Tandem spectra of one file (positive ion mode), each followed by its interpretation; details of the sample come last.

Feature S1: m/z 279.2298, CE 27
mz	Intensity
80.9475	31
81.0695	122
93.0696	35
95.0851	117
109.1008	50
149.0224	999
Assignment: Tentative composition C18H31O2+. Some main peaks are unassigned, so the spectrum may be mixed. RT = 7.9 min

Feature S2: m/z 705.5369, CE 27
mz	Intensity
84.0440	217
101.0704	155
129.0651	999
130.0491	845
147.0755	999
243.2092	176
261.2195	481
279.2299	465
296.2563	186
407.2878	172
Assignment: Tentative composition C41H73N2O7+. This ion alone may not settle the call. (p = 0.56). RT = 7.9 min.
Peaks: 84.0440 C4H6NO+; 101.0704 C4H9N2O+; 129.0651 C5H9N2O2+; 130.0491 C5H8NO3+; 147.0755 C5H11N2O3+; 243.2092 C18H27+; 261.2195 C18H29O+; 279.2299 C18H31O2+; 296.2563 C18H34NO2+; 407.2878 C23H39N2O4+

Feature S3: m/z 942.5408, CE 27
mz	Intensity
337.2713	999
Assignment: Tentative composition C45H86NO15P2+. This ion alone may not settle the call. (p = 0.80). RT = 7.9 min.
Peaks: 337.2713 C21H37O3+

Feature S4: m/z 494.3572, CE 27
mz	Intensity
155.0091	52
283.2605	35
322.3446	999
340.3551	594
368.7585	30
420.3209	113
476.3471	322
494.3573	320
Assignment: Probably LPE O-20:1, C25H52NO6P, as [M+H]+. This scan alone may not settle the call. (p = 0.73). RT = 7.9 min.
Peaks: 155.0091 C3H8O5P+; 322.3446 C22H44N+; 340.3551 C22H46NO+; 420.3209 C22H47NO4P+ (loss of C3H6O2); 476.3471 C25H51NO5P+ (loss of H2O); 494.3573 C25H53NO6P+ (precursor)

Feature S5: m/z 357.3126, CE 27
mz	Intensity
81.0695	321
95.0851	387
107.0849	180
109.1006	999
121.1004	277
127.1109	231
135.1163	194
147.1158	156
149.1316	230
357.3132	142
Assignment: Tentative composition C25H41O+. (p = 0.77). RT = 7.9 min.
Peaks: 81.0695 C6H9+; 95.0851 C7H11+; 107.0849 C8H11+; 109.1006 C8H13+; 121.1004 C9H13+; 127.1109 C8H15O+; 135.1163 C10H15+; 147.1158 C11H15+; 149.1316 C11H17+; 357.3132 C25H41O+ (precursor)

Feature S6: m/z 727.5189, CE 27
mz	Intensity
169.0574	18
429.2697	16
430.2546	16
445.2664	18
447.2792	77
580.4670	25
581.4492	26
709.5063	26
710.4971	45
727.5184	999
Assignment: Tentative composition C41H72N2NaO7+. (p = 0.66). RT = 7.9 min.
Peaks: 169.0574 C5H10N2NaO3+; 447.2792 C23H40N2NaO5+; 709.5063 C41H70N2NaO6+ (loss of H2O); 710.4971 C41H69NNaO7+ (loss of NH3); 727.5184 C41H72N2NaO7+ (precursor)
Possible structures for C41H72N2O7 [M+Na]+ (probability): 48% CCCCCC=CCC=CCCCCCCCC(=O)OC(C=CCCCCCCCC)CCCCCCC(=O)NCC(=O)NC(CO)C(=O)O; 52% none of these

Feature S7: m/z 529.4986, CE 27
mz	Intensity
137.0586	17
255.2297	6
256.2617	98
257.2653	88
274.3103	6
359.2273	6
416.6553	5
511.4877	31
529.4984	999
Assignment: Tentative composition C32H66NO4+. What was isolated is the M+1 isotope of that ion. RT = 7.9 min

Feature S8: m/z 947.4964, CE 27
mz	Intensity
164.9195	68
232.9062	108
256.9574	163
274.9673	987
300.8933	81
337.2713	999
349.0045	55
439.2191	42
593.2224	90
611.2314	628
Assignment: [M+Na]+ of C45H82O15P2; a weak lead is CCCCCC=CCC=CCCCCCCCC(=O)OCC(O)COP(=O)(O)OCC(O)COP(=O)(O)OCC(O)COC(=O)CCCCCCCC=CCC=CCCCCC or something close to it. (p = 0.65). RT = 7.9 min.
Peaks: 256.9574 C3H8NaO8P2+
Possible structures for C45H82O15P2 [M+Na]+ (probability): 65% CCCCCC=CCC=CCCCCCCCC(=O)OCC(O)COP(=O)(O)OCC(O)COP(=O)(O)OCC(O)COC(=O)CCCCCCCC=CCC=CCCCCC; 35% none of these

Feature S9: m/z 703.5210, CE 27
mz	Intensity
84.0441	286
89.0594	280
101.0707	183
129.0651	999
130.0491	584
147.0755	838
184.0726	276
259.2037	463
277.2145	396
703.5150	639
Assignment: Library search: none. Formula: undetermined. Low-mass fragments fit 130.0491 C5H8NO3+, 101.0707 C4H9N2O+, 89.0594 C4H9O2+, 84.0441 C4H6NO+. Possible markers: 89.0594 (polyethylene glycol unit), 84.0441 (glutamate or glutamine fragment). RT = 7.9 min

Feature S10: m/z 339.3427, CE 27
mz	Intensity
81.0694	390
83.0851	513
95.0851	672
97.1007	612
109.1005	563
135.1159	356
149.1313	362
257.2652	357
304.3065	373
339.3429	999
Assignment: Tentatively the lipid FA 22:1 amide (C22H43NO, [M+H]+). What was isolated is the M+1 isotope of that ion. (p = 0.74). RT = 7.9 min

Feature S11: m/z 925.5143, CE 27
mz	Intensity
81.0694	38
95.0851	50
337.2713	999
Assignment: [M+H]+ of C45H82O15P2; probably DLCL 36:4, CCCCCC=CC=CCCCCCCCCC(=O)OCC(O)COP(=O)(O)OCC(O)COP(=O)(O)OCC(O)COC(=O)CCCCCCCCC=CC=CCCCCC or a near isomer. Likely class: Glycerophospholipids. (p = 0.74). RT = 7.9 min.
Peaks: 95.0851 C7H11+; 337.2713 C21H37O3+
Possible structures for C45H82O15P2 [M+H]+ (probability): 40% DLCL 36:4, CCCCCC=CC=CCCCCCCCCC(=O)OCC(O)COP(=O)(O)OCC(O)COP(=O)(O)OCC(O)COC(=O)CCCCCCCCC=CC=CCCCCC; 60% none of these

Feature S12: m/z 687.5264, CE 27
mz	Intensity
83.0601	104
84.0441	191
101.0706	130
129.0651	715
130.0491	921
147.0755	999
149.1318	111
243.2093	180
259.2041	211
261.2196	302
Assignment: [M+H]+ of C41H70N2O6; a weak lead is CCCCCC=CCC=CCCCCCCCC(=O)OC(C)CCCC=CCC=CCCCCCCCC(=O)NC(CCC(N)=O)C(=O)O or something close to it. Likely class: Carboxylic acids and derivatives. (p = 0.52). RT = 7.9 min.
Peaks: 83.0601 C4H7N2+; 84.0441 C4H6NO+; 101.0706 C4H9N2O+; 129.0651 C5H9N2O2+; 130.0491 C5H8NO3+; 147.0755 C5H11N2O3+; 149.1318 C11H17+; 243.2093 C18H27+; 259.2041 C18H27O+; 261.2196 C18H29O+
Possible structures for C41H70N2O6 [M+H]+ (probability): 24% CCCCCC=CCC=CCCCCCCCC(=O)OC(C)CCCC=CCC=CCCCCCCCC(=O)NC(CCC(N)=O)C(=O)O; 4% CCCCCC=CCC=CCCCCCCCC(=O)OC(C=CCC=CCCCCC)CCCCCCC(=O)NC(CCC(N)=O)C(=O)O (in silico); 72% none of these

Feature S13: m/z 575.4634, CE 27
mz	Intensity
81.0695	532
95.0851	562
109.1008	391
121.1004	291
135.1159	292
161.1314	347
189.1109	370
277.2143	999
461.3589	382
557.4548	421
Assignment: Tentative composition C36H63O5+. (p = 0.78). RT = 7.9 min.
Peaks: 81.0695 C6H9+; 95.0851 C7H11+; 109.1008 C8H13+; 121.1004 C9H13+; 135.1159 C10H15+; 161.1314 C12H17+; 189.1109 C9H17O4+; 277.2143 C18H29O2+; 461.3589 C29H49O4+; 557.4548 C36H61O4+ (loss of H2O)

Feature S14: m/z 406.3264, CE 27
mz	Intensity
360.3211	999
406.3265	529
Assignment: Tentative composition C23H45NNaO3+. This scan alone may not settle the call. (p = 0.87). RT = 7.9 min.
Peaks: 360.3211 C22H43NNaO+ (loss of CH2O2); 406.3265 C23H45NNaO3+ (precursor)
Possible structures for C23H45NO3 [M+Na]+ (probability): 21% Serinolamide A, CCCCCCCCCCCCCC=CCCC(=O)N(C)C(CO)COC; 79% none of these

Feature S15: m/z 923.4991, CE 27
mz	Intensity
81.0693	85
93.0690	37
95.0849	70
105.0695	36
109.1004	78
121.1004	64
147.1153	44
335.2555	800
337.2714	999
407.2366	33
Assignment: Ion C45H81O15P2+, likely [M+H]+ of C45H80O15P2; structure open. Likely class: Glycerophospholipids. (p = 0.81). RT = 7.9 min.
Peaks: 81.0693 C6H9+; 95.0849 C7H11+; 109.1004 C8H13+; 121.1004 C9H13+; 147.1153 C11H15+; 335.2555 C21H35O3+; 337.2714 C21H37O3+
Possible structures for C45H80O15P2 [M+H]+ (probability): 30% CCC=CC=CC=CCCCCCCCCCC(=O)OCC(O)COP(=O)(O)OCC(O)COP(=O)(O)OCC(O)COC(=O)CCCCCCCCC=CC=CCCCCC; 70% none of these

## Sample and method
Sample origin: Helicoverpa armigera
Acquired on: Thermo Fusion Tribrid Orbitrap
Medium: artificial diet
Material: whole larvae
Treatment: artificial diet (control)
Method: positive mode
Time: mid response (12-24 h)
This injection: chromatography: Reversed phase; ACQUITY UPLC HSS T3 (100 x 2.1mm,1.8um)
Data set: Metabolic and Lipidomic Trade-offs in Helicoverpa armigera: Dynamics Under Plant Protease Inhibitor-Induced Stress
